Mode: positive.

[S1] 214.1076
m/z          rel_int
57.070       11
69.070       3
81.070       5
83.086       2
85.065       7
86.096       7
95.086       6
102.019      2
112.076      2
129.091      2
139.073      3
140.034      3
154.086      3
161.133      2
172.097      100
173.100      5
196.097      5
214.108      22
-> Ion C10H16NO4+, likely [M+H]+ of C10H15NO4; structure open. Retention time: 5.1 min.
Annotated peaks: 214.108 precursor; 196.097 C10H14NO3+ loss of H2O; 172.097 C8H14NO3+ loss of C2H2O; 95.086 C7H11+ loss of C3H5NO4; 86.096 C5H12N+ loss of C5H4O4; 85.065 C5H9O+ loss of C5H7NO3; 81.070 C6H9+ loss of C4H7NO4; 57.070 C4H9+ loss of C6H7NO4

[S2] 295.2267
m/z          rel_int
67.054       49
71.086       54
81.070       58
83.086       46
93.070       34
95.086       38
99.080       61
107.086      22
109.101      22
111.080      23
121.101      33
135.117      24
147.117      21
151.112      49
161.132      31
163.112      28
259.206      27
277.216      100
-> Tentatively the lipid FA 18:3;O (C18H30O3, [M+H]+). Retention time: 5.2 min.
Annotated peaks: 277.216 C18H29O2+ loss of H2O; 259.206 C18H27O+ loss of 2 H2O; 163.112 C11H15O+ loss of C7H16O2; 161.132 C12H17+ loss of C6H14O3; 151.112 C10H15O+ loss of C8H16O2; 147.117 C11H15+ loss of C7H16O3; 135.117 C10H15+ loss of C8H16O3; 111.080 C7H11O+ loss of C11H20O2; 109.101 C8H13+ loss of C10H18O3; 107.086 C8H11+ loss of C10H20O3; 99.080 C6H11O+ loss of C12H20O2; 95.086 C7H11+; 93.070 C7H9+; 83.086 C6H11+; 81.070 C6H9+; 71.086 C5H11+; 67.054 C5H7+

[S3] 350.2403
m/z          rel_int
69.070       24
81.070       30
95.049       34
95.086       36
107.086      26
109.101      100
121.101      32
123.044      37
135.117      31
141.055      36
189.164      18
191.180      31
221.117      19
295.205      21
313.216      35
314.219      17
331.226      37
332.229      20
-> Tentative composition C21H33O4+. The selected precursor is its M+1 isotope peak. Retention time: 5.2 min.

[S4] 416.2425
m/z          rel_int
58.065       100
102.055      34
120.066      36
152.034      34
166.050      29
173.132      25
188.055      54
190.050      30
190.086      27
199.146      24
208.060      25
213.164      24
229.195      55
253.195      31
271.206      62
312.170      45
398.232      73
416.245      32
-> Ion C24H34NO5+, likely [M+H]+ of C24H33NO5; structure open. This scan alone may not settle the call. Retention time: 5.3 min.
Annotated peaks: 416.245 precursor; 398.232 C24H32NO4+ loss of H2O; 271.206 C19H27O+ loss of C5H7NO4; 253.195 C19H25+ loss of C5H9NO5; 229.195 C17H25+ loss of C7H9NO5; 213.164 C16H21+; 208.060 C10H10NO4+; 190.086 C11H12NO2+; 190.050 C10H8NO3+; 188.055 C7H10NO5+; 173.132 C13H17+; 166.050 C8H8NO3+; 152.034 C7H6NO3+; 120.066 C4H10NO3+; 102.055 C4H8NO2+; 58.065 C3H8N+

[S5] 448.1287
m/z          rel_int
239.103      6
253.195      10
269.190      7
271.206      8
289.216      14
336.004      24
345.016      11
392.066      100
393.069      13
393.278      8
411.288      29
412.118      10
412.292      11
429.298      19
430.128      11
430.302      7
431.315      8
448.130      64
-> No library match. No formula scored well. Losses from the precursor: C4H8 to 392.066. Retention time: 5.3 min.

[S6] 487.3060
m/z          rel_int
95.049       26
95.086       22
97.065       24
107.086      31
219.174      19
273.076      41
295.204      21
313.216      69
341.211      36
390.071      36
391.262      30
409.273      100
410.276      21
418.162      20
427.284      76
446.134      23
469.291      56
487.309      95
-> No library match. Tentative formulas, best first: C29H43O6+ 0.20. Losses from the precursor: C2H4O2 to 427.284. Small ions: 107.086 C8H11+, 97.065 C6H9O+, 95.086 C7H11+, 95.049 C6H7O+. Retention time: 5.3 min.

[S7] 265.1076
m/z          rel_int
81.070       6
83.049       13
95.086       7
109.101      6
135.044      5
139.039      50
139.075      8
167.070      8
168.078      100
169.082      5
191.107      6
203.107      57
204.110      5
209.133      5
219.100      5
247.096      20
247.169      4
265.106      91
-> Tentatively COc1cc(C(C)C2OC(=O)C=C2C)oc(=O)c1C or a related isomer (C14H16O5, [M+H]+). Retention time: 5.3 min.
Annotated peaks: 265.106 precursor; 247.096 C14H15O4+ loss of H2O; 203.107 C13H15O2+ loss of CH2O3; 191.107 C12H15O2+ loss of C2H2O3; 168.078 C9H12O3+•; 167.070 C9H11O3+ loss of C5H6O2; 139.075 C8H11O2+ loss of C6H6O3; 139.039 C7H7O3+ loss of C7H10O2; 135.044 C8H7O2+ loss of C6H10O3; 109.101 C8H13+ loss of C6H4O5; 95.086 C7H11+ loss of C7H6O5; 83.049 C5H7O+ loss of C9H10O4; 81.070 C6H9+ loss of C8H8O5
Ranked candidates for C14H16O5 [M+H]+: 31% COc1cc(C(C)C2OC(=O)C=C2C)oc(=O)c1C; 69% not listed

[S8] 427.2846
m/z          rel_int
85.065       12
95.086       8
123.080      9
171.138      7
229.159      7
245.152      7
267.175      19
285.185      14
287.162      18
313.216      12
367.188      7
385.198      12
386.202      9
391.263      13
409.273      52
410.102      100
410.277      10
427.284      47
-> The ion is C27H39O4+. Retention time: 5.4 min.

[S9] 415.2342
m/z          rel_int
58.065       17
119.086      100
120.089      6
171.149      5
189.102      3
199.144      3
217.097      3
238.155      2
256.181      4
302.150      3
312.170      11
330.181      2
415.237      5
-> Tentatively Tentoxin, CC(C)CC1NC(=O)C(C)N(C)C(=O)CNC(=O)C(=Cc2ccccc2)N(C)C1=O or a related isomer (C22H30N4O4, [M+H]+). Retention time: 5.5 min.
Annotated peaks: 415.237 precursor; 312.170 C18H22N3O2+ loss of C4H9NO2; 171.149 C9H19N2O+; 119.086 C9H11+; 58.065 C3H8N+
Ranked candidates for C22H30N4O4 [M+H]+: 65% Tentoxin, CC(C)CC1NC(=O)C(C)N(C)C(=O)CNC(=O)C(=Cc2ccccc2)N(C)C1=O; 6% CCCCC1NC(=O)C(C)N(C)C(=O)CNC(=O)C(=Cc2ccccc2)N(C)C1=O; 5% CC(C)CC1NC(=O)C(=Cc2ccccc2)N(C)C(=O)CNC(=O)C(C)N(C)C1=O; 24% not listed

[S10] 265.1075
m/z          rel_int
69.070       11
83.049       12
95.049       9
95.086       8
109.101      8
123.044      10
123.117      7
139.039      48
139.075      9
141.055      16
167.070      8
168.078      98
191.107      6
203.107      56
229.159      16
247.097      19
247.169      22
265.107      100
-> Tentatively COc1cc(C(C)C2OC(=O)C=C2C)oc(=O)c1C or a related isomer (C14H16O5, [M+H]+). Retention time: 5.5 min.
Annotated peaks: 265.107 precursor; 247.097 C14H15O4+ loss of H2O; 203.107 C13H15O2+ loss of CH2O3; 191.107 C12H15O2+ loss of C2H2O3; 168.078 C9H12O3+•; 167.070 C9H11O3+ loss of C5H6O2; 141.055 C7H9O3+ loss of C7H8O2; 139.075 C8H11O2+ loss of C6H6O3; 139.039 C7H7O3+ loss of C7H10O2; 123.044 C7H7O2+ loss of C7H10O3; 109.101 C8H13+ loss of C6H4O5; 95.086 C7H11+ loss of C7H6O5; 95.049 C6H7O+ loss of C8H10O4; 83.049 C5H7O+ loss of C9H10O4; 69.070 C5H9+ loss of C9H8O5
Ranked candidates for C14H16O5 [M+H]+: 31% COc1cc(C(C)C2OC(=O)C=C2C)oc(=O)c1C; 69% not listed

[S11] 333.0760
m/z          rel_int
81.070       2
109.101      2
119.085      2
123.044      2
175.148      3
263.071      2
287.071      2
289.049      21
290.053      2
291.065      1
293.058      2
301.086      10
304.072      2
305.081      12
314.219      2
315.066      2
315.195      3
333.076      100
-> Ion C20H13O5+, likely [M+H]+ of C20H12O5; structure open. Retention time: 5.6 min.
Annotated peaks: 333.076 precursor; 315.066 C20H11O4+ loss of H2O; 305.081 C19H13O4+ loss of CO; 291.065 C18H11O4+ loss of C2H2O; 287.071 C19H11O3+ loss of CH2O2; 263.071 C17H11O3+ loss of C3H2O2

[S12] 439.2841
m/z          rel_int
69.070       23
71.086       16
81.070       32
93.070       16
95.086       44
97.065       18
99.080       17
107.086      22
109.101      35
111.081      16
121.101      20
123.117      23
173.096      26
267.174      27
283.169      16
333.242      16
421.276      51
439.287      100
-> The ion is C28H39O4+. Retention time: 5.6 min.
Annotated peaks: 439.287 precursor; 333.242 C21H33O3+ loss of C7H6O; 283.169 C19H23O2+ loss of C9H16O2; 267.174 C19H23O+ loss of C9H16O3; 173.096 C12H13O+; 123.117 C9H15+; 111.081 C7H11O+; 109.101 C8H13+; 107.086 C8H11+; 99.080 C6H11O+; 97.065 C6H9O+; 95.086 C7H11+; 93.070 C7H9+; 81.070 C6H9+; 71.086 C5H11+; 69.070 C5H9+

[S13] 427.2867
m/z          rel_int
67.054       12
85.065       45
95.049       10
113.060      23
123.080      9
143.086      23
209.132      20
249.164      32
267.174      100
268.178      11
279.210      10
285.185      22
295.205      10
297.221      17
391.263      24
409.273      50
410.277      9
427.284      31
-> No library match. No formula scored well. Small ions: 143.086 C11H11+, 123.080 C8H11O+, 113.060 C6H9O2+, 95.049 C6H7O+, 85.065 C5H9O+, 67.054 C5H7+. Retention time: 5.7 min.

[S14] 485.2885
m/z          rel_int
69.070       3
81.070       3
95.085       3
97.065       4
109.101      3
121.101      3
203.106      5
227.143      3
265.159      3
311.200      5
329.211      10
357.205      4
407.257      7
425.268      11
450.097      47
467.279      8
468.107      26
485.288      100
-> Tentative composition C29H41O6+. This scan alone may not settle the call. Retention time: 5.7 min.

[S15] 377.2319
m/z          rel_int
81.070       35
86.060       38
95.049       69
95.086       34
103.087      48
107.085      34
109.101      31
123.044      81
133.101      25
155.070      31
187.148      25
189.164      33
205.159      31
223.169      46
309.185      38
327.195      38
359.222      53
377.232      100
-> Ion C22H33O5+, likely [M+H]+ of C22H32O5; structure open. Class: Prenol lipids. Retention time: 5.7 min.
Annotated peaks: 377.232 precursor; 359.222 C22H31O4+ loss of H2O; 327.195 C21H27O3+ loss of CH6O2; 309.185 C21H25O2+ loss of CH8O3; 223.169 C14H23O2+ loss of C8H10O3; 205.159 C14H21O+ loss of C8H12O4; 189.164 C14H21+ loss of C8H12O5; 187.148 C14H19+ loss of C8H14O5; 155.070 C8H11O3+; 133.101 C10H13+; 123.044 C7H7O2+; 109.101 C8H13+; 107.085 C8H11+; 95.086 C7H11+; 95.049 C6H7O+; 81.070 C6H9+

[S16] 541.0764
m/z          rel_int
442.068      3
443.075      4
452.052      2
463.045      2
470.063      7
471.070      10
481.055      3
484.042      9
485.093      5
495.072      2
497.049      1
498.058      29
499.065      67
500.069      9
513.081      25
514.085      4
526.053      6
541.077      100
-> Ion C29H17O11+, likely [M+H]+ of C29H16O11; structure open. Retention time: 5.8 min.
Annotated peaks: 541.077 precursor; 513.081 C28H17O10+ loss of CO; 499.065 C27H15O10+ loss of C2H2O; 498.058 C27H14O10+•; 471.070 C26H15O9+ loss of C3H2O2; 470.063 C26H14O9+•; 443.075 C25H15O8+ loss of C4H2O3

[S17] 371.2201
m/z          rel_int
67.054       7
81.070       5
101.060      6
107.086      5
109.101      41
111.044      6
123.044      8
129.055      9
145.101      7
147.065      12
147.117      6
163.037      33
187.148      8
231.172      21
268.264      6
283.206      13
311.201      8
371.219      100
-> Tentative composition C21H32NaO4+. Retention time: 5.9 min.
Annotated peaks: 371.219 precursor; 311.201 C21H27O2+ loss of H5NaO2; 283.206 C20H27O+ loss of CH5NaO3; 231.172 C14H24NaO+ loss of C7H8O3; 187.148 C14H19+ loss of C7H13NaO4; 163.037 C7H8NaO3+; 147.117 C11H15+; 147.065 C6H11O4+; 145.101 C11H13+; 129.055 C6H9O3+; 123.044 C7H7O2+; 111.044 C6H7O2+; 109.101 C8H13+; 107.086 C8H11+; 101.060 C5H9O2+; 81.070 C6H9+; 67.054 C5H7+

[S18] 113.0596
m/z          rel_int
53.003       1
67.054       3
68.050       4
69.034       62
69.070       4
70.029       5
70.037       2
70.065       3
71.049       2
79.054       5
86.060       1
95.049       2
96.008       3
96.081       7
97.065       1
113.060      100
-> Tentatively (Hydroxyethyl)methacrylate, C=C(C)C(=O)OCCO (C6H10O3, [M+H-H2O]+). Retention time: 5.9 min.
Annotated peaks: 113.060 precursor; 69.070 C5H9+ loss of CO2; 69.034 C4H5O+ loss of C2H4O; 67.054 C5H7+ loss of CH2O2
Ranked candidates for C6H10O3 [M+H-H2O]+: 67% (Hydroxyethyl)methacrylate, C=C(C)C(=O)OCCO; 33% not listed

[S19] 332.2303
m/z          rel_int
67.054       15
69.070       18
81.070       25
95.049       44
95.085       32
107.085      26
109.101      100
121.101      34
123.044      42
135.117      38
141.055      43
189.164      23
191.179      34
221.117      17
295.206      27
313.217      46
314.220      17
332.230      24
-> Tentative composition C21H31O3+. The selected precursor is its M+1 isotope peak. Retention time: 5.9 min.

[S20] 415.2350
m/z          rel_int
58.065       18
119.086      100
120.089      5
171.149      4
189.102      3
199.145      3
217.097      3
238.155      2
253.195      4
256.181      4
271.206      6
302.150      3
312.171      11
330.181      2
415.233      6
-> Tentatively Tentoxin, CC(C)CC1NC(=O)C(C)N(C)C(=O)CNC(=O)C(=Cc2ccccc2)N(C)C1=O or a related isomer (C22H30N4O4, [M+H]+). Retention time: 5.9 min.
Annotated peaks: 415.233 precursor; 312.171 C18H22N3O2+ loss of C4H9NO2; 271.206 C19H27O+ loss of C3H4N4O3; 256.181 C16H22N3+ loss of C6H9NO4; 171.149 C9H19N2O+; 119.086 C9H11+; 58.065 C3H8N+
Ranked candidates for C22H30N4O4 [M+H]+: 65% Tentoxin, CC(C)CC1NC(=O)C(C)N(C)C(=O)CNC(=O)C(=Cc2ccccc2)N(C)C1=O; 6% CCCCC1NC(=O)C(C)N(C)C(=O)CNC(=O)C(=Cc2ccccc2)N(C)C1=O; 5% CC(C)CC1NC(=O)C(=Cc2ccccc2)N(C)C(=O)CNC(=O)C(C)N(C)C1=O; 24% not listed

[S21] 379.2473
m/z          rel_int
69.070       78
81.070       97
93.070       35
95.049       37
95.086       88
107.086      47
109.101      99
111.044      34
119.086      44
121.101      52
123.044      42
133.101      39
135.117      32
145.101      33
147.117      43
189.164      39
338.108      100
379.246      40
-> Ion C22H35O5+, likely [M+H]+ of C22H34O5; structure open. Class: Prenol lipids. Retention time: 6.0 min.
Annotated peaks: 379.246 precursor; 189.164 C14H21+ loss of C8H14O5; 147.117 C11H15+; 145.101 C11H13+; 135.117 C10H15+; 133.101 C10H13+; 123.044 C7H7O2+; 119.086 C9H11+; 111.044 C6H7O2+; 109.101 C8H13+; 107.086 C8H11+; 95.086 C7H11+; 95.049 C6H7O+; 93.070 C7H9+; 81.070 C6H9+; 69.070 C5H9+

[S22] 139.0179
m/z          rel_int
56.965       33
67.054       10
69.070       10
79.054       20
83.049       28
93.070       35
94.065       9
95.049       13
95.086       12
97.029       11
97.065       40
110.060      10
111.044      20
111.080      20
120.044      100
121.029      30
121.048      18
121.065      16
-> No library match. No formula scored well. Retention time: 6.0 min.

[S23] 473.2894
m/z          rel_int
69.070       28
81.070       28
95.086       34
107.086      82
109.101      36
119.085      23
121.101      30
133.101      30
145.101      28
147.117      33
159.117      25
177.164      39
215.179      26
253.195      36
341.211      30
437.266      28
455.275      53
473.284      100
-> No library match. No formula scored well. Small ions: 159.117 C12H15+, 147.117 C11H15+, 145.101 C11H13+, 133.101 C10H13+, 119.085 C9H11+, 109.101 C8H13+, 107.086 C8H11+, 95.086 C7H11+, 81.070 C6H9+, 69.070 C5H9+. Retention time: 6.0 min.

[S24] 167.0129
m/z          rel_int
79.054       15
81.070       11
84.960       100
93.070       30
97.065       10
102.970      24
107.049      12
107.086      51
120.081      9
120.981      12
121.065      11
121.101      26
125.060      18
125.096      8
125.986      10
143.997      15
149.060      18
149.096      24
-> Probably not a sample metabolite as such: calcium adduct ion, CaC5H7N2O2+. This scan alone may not settle the call. Retention time: 6.1 min.

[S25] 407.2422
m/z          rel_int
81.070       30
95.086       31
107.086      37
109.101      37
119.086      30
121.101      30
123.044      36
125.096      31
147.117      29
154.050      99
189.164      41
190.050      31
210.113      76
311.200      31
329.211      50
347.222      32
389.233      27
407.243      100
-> Ion C23H35O6+, likely [M+H]+ of C23H34O6; structure open. This scan alone may not settle the call. Retention time: 6.3 min.
Annotated peaks: 407.243 precursor; 389.233 C23H33O5+ loss of H2O; 347.222 C21H31O4+ loss of C2H4O2; 329.211 C21H29O3+ loss of C2H6O3; 311.200 C21H27O2+ loss of C2H8O4; 189.164 C14H21+; 147.117 C11H15+; 125.096 C8H13O+; 123.044 C7H7O2+; 119.086 C9H11+; 109.101 C8H13+; 107.086 C8H11+; 95.086 C7H11+; 81.070 C6H9+

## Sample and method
Organism or sample type: Alternaria
Instrument: Q Exactive
Study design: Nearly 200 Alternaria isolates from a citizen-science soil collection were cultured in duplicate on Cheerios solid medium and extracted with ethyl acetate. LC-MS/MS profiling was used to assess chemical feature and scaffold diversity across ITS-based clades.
Time: 3 weeks
Method: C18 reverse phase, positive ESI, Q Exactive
Material: fungal culture extract
Extract: ethyl acetate
Dataset: Chemical and Genetic Fungal Diversity
